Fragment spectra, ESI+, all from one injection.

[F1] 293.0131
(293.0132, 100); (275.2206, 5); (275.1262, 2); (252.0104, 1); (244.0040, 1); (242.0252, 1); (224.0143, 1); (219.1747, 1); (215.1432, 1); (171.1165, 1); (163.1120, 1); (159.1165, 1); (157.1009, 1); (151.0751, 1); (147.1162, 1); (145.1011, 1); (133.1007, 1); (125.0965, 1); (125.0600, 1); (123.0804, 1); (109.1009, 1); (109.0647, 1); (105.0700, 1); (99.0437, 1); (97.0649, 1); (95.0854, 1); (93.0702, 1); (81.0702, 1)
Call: Composition C9H10N4NaO2S2+; not identified further. This ion alone may not settle the call. RT = 7.6 min

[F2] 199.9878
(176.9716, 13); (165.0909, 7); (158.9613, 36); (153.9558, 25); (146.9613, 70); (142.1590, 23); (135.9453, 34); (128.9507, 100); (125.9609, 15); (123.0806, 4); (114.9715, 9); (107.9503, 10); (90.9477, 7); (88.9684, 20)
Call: Reads as inorganic or metal-containing ion. Estimated probability 0.80. RT = 7.6 min

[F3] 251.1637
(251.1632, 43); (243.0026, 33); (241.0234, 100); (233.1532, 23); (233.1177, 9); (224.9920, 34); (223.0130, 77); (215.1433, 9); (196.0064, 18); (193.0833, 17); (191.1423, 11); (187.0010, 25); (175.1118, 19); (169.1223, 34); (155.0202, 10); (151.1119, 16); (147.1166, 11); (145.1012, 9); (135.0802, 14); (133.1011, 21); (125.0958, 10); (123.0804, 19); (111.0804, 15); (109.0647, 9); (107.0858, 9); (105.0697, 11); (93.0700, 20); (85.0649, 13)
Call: Best ion formula, uncertain: C15H23O3+. RT = 7.7 min

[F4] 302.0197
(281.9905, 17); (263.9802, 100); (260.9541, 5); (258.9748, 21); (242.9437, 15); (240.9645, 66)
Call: Reads as inorganic or metal-containing ion. Estimated probability 0.80. RT = 7.7 min

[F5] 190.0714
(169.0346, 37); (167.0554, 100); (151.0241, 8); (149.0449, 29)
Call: Reads as siloxane background ion. Estimated probability 0.95. RT = 7.7 min

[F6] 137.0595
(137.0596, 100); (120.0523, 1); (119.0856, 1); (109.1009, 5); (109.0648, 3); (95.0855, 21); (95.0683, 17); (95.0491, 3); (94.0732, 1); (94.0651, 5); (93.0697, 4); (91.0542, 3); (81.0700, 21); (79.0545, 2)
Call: Composition C8H9O2+; not identified further. RT = 7.7 min

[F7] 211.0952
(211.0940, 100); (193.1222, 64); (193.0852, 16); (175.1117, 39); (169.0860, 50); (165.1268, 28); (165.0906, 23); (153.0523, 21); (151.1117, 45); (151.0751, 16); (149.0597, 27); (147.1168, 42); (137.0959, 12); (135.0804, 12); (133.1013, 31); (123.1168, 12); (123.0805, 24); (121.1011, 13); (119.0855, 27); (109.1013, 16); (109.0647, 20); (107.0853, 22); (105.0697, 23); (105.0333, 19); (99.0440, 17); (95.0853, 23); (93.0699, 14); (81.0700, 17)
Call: Neutral losses: H2O to 193.0852, CH2O2 to 165.0906, C2H4O2 to 151.0751, C2H2O3 to 137.0959. By mass alone: 133.1013 C10H13+, 123.1168 C9H15+, 121.1011 C9H13+, 119.0855 C9H11+, 109.1013 C8H13+, 107.0853 C8H11+, 105.0697 C8H9+, 95.0853 C7H11+, 93.0699 C7H9+, 81.0700 C6H9+. Formula: undetermined. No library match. RT = 7.7 min

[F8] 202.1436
(185.1170, 6) C10H17O3+; (184.1331, 100) C10H18NO2+; (174.0912, 4); (167.1066, 32) C10H15O2+; (166.1224, 6) C10H16NO+; (156.1383, 14) C9H18NO+; (149.0961, 18) C10H13O+; (139.1116, 28) C9H15O+; (138.1277, 19) C9H16N+; (121.1011, 41) C9H13+; (111.1168, 4) C8H15+; (107.0855, 14) C8H11+; (97.1011, 7) C7H13+; (97.0648, 4) C6H9O+; (95.0854, 4) C7H11+; (93.0698, 9) C7H9+; (81.0700, 7) C6H9+
Call: Tentatively 10-amino-10-oxodecanoic acid, NC(=O)CCCCCCCCC(=O)O (C10H19NO3, [M+H]+). Class: Fatty Acyls. Estimated probability 0.62. RT = 7.7 min.
Possible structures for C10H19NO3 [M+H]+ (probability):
- 10-amino-10-oxodecanoic acid, NC(=O)CCCCCCCCC(=O)O (0.62)
- 8-amino-3,6-dimethyl-8-oxooctanoic acid, CC(CCC(C)CC(=O)O)CC(N)=O (0.08)
- something else (0.30)

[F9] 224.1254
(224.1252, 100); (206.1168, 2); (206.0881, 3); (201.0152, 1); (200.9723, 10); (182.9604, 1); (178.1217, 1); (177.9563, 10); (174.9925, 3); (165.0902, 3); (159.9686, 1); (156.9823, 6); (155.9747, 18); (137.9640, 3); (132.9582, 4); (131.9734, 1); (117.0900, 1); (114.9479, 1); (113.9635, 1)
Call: Reads as inorganic or metal-containing ion. This scan alone may not settle the call. Estimated probability 0.78. RT = 7.8 min

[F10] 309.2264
(309.2282, 5) C15H33O6+ precursor; (175.1329, 16) C9H19O3+; (117.0910, 100) C6H13O2+; (115.0753, 5) C6H11O2+; (99.0804, 5) C6H11O+
Call: Tentatively PPG (5), CC(O)COC(C)COC(C)COC(C)COC(C)CO or a related isomer (C15H32O6, [M+H]+). Class: Organooxygen compounds. Estimated probability 0.51. RT = 7.8 min.
Possible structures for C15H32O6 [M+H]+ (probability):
- PPG (5), CC(O)COC(C)COC(C)COC(C)COC(C)CO (0.20)
- OCCCOCCCOCCCOCCCOCCCO (0.10)
- CC(O)COCC(C)OC(C)COCC(C)OC(C)CO (0.08)
- CC(O)COC(C)COCC(C)OCC(C)OCC(C)O (0.05)
- CC(O)COCC(C)OCC(C)OCC(C)OCC(C)O (in silico) (0.03)
- something else (0.54)

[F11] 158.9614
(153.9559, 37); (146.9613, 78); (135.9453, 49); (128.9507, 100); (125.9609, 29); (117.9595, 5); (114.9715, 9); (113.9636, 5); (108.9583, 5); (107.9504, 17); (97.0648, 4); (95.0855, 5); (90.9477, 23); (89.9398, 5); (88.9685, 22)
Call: Reads as inorganic or metal-containing ion. Estimated probability 0.80. RT = 7.8 min

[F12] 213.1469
(213.1445, 21); (195.1372, 26) C12H19O2+; (195.1012, 15); (177.1275, 40) C12H17O+; (177.0909, 17); (167.1066, 100) C10H15O2+; (159.1172, 17) C12H15+; (153.0907, 12) C9H13O2+; (149.1325, 64) C11H17+; (149.0964, 38) C10H13O+; (139.1114, 22) C9H15O+; (137.0963, 16) C9H13O+; (135.1168, 27) C10H15+; (135.0806, 12) C9H11O+; (133.1010, 18) C10H13+; (131.0851, 12) C10H11+; (121.1010, 28) C9H13+; (119.0856, 22) C9H11+; (111.0802, 15) C7H11O+; (107.0855, 38) C8H11+; (97.0646, 23) C6H9O+; (95.0854, 26) C7H11+; (95.0490, 13) C6H7O+; (93.0699, 42) C7H9+; (88.0757, 24); (85.0648, 16) C5H9O+; (81.0700, 31) C6H9+; (79.0546, 16) C6H7+
Call: Ion C12H21O3+, likely [M+H]+ of C12H20O3; structure open. Estimated probability 0.82. RT = 7.8 min

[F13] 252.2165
(234.1839, 30); (234.1501, 68); (234.1122, 31); (229.0748, 63); (228.9792, 19); (228.9338, 34); (217.1244, 23); (211.0953, 15); (210.9703, 18); (207.1592, 100) C10H23O4+; (206.1168, 19); (193.1221, 17); (187.9652, 17); (173.1329, 18); (151.0963, 70) C6H15O4+; (145.1213, 15); (137.0965, 22) C9H13O+; (133.0859, 37) C6H13O3+; (120.0807, 16); (109.1012, 28) C8H13+; (108.0442, 15); (107.0853, 19) C8H11+; (107.0705, 14) C4H11O3+; (101.0597, 33) C5H9O2+; (89.0597, 83) C4H9O2+
Call: Best ion formula, uncertain: C12H30NO4+. Estimated probability 0.52. RT = 7.9 min

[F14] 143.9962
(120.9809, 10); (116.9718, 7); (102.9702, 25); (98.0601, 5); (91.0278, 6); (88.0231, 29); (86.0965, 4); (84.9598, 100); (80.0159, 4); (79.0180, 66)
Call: Probably not a sample metabolite as such: calcium adduct ion, CaC3H6NO3+. Estimated probability 0.58. RT = 7.9 min

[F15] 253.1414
(253.1410, 100) C12H22NaO4+ precursor; (235.1696, 14); (235.1329, 14); (217.1593, 12); (212.0589, 12); (207.1381, 10); (207.0545, 13); (193.1216, 7) C12H17O2+; (189.1274, 9); (189.0435, 33); (161.0962, 8) C11H13O+; (159.1171, 9) C12H15+; (147.1167, 16) C11H15+; (143.1066, 41) C8H15O2+; (133.1009, 10) C10H13+; (127.1117, 18) C8H15O+; (125.0960, 49) C8H13O+; (123.0802, 8) C8H11O+; (119.0854, 12) C9H11+; (111.0803, 10) C7H11O+; (109.1013, 21) C8H13+; (109.0648, 11) C7H9O+; (107.0855, 35) C8H11+; (105.0703, 10) C8H9+; (97.1011, 8) C7H13+; (95.0857, 11) C7H11+; (85.0649, 11) C5H9O+; (81.0701, 13) C6H9+
Call: Best ion formula, uncertain: C12H22NaO4+. This spectrum alone may not be enough to confirm it. Estimated probability 0.67. RT = 8.0 min

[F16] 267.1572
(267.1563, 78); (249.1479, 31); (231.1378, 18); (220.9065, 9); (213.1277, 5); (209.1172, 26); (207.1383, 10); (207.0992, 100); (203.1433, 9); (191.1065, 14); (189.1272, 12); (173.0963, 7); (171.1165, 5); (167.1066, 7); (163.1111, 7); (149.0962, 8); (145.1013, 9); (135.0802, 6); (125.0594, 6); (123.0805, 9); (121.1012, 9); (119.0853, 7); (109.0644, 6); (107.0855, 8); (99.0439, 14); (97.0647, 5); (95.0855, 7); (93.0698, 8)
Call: Neutral losses: H2O to 249.1479. By mass alone: 145.1013 C11H13+, 121.1012 C9H13+, 119.0853 C9H11+, 107.0855 C8H11+, 95.0855 C7H11+, 93.0698 C7H9+. Formula: undetermined. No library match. RT = 8.0 min

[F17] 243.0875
(243.0876, 100) C12H11N4O2+ precursor; (218.0928, 1); (216.0770, 17) C11H10N3O2+; (207.1387, 1); (200.0820, 3) C11H10N3O+; (198.0657, 3) C11H8N3O+; (190.0972, 1); (179.1062, 1); (174.1025, 2); (172.0870, 18) C10H10N3+; (161.1329, 1); (156.1749, 1); (155.1065, 3); (137.0959, 1); (133.1011, 1); (119.0854, 1) C9H11+; (109.1012, 1); (95.0854, 1); (95.0493, 1) C6H7O+; (93.0698, 1); (81.0700, 1)
Call: [M+H]+ of C12H10N4O2; probably lumichrome, Cc1cc2nc3[nH]c(=O)[nH]c(=O)c3nc2cc1C or a near isomer. Estimated probability 0.87. RT = 8.0 min

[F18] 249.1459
(249.1464, 100) C13H22NaO3+ precursor; (231.1380, 12); (231.0652, 3); (214.0850, 9); (213.1272, 2); (213.0771, 3); (203.1427, 7); (191.1070, 3); (189.1269, 7) C13H17O+; (189.0913, 7); (185.1326, 4); (173.0953, 3); (171.1165, 3) C13H15+; (161.0962, 3) C11H13O+; (149.0964, 3) C10H13O+; (145.1012, 7) C11H13+; (135.0806, 2) C9H11O+; (131.0856, 3) C10H11+; (123.0803, 2) C8H11O+; (119.0856, 6) C9H11+; (115.0754, 4) C6H11O2+; (107.0855, 3) C8H11+; (99.0441, 2) C5H7O2+; (97.0650, 2) C6H9O+; (93.0699, 3) C7H9+; (84.9596, 2); (81.0703, 3) C6H9+; (79.0544, 3) C6H7+
Call: Ion C13H22NaO3+, likely [M+Na]+ of C13H22O3; structure open. This ion alone may not settle the call. Estimated probability 0.78. RT = 8.0 min

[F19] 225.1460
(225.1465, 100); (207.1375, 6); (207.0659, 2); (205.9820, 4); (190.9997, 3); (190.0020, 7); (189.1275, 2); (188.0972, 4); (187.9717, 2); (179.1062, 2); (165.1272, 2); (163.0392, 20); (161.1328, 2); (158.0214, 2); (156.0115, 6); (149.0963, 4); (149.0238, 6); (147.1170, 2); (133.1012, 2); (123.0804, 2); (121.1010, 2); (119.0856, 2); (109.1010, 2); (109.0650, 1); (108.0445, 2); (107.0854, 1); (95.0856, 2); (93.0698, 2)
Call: By mass alone: 149.0963 C10H13O+. Formula: undetermined. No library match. RT = 8.1 min
